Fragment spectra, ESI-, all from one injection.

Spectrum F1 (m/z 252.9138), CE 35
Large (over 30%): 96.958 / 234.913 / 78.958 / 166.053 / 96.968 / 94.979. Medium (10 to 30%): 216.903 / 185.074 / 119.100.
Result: Reads as inorganic or metal-containing ion. (p = 0.80). RT = 10.0 min

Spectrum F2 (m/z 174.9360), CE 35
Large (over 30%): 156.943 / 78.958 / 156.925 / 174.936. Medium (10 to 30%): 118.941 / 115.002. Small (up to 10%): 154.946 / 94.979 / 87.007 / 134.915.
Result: Reads as inorganic or metal-containing ion. (p = 0.80) The spectrum may be mixed. RT = 10.0 min

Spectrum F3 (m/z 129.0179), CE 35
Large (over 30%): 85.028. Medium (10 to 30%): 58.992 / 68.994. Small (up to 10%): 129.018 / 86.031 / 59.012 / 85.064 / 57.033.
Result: Tentative composition C5H5O4-. The spectrum may be mixed. RT = 10.3 min

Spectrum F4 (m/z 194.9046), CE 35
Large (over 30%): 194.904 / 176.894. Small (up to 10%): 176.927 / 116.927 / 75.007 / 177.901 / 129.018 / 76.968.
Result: Reads as inorganic or metal-containing ion. (p = 0.80). RT = 10.2 min

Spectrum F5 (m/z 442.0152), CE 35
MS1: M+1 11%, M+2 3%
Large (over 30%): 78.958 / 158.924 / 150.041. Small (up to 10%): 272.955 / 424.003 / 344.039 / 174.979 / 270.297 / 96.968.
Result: Likely Guanosine diphosphate, Nc1nc(=O)c2ncn(C3OC(COP(=O)(O)OP(=O)(O)O)C(O)C3O)c2[nH]1 (C10H15N5O11P2, [M-H]-). Some main peaks are unassigned, so the spectrum may be mixed. RT = 10.3 min

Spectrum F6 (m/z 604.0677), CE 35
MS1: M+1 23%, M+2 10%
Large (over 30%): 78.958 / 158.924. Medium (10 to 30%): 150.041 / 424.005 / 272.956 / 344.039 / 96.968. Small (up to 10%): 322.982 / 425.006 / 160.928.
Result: Ion formula C16H24N5O16P2-; adduct and structure open. A better scan would help confirm this. Some main peaks are unassigned, so the spectrum may be mixed. RT = 10.3 min

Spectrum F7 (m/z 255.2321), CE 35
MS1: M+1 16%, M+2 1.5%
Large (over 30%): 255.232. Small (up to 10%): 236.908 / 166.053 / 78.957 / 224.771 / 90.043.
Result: Tentative composition C16H31O2-. RT = 10.1 min

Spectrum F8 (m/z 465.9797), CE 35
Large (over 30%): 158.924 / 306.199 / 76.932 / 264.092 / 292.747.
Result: Likely formula C9H16N3O13P3 ([M-H]-, ion C9H15N3O13P3-). Some main peaks are unassigned, so the spectrum may be mixed. RT = 10.1 min

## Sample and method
Organism or sample type: Mus musculus
Instrument: Thermo Q Exactive Orbitrap
Genotype: Akita (diabetic dam)
Method: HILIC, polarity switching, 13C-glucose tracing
Material: placenta
Sample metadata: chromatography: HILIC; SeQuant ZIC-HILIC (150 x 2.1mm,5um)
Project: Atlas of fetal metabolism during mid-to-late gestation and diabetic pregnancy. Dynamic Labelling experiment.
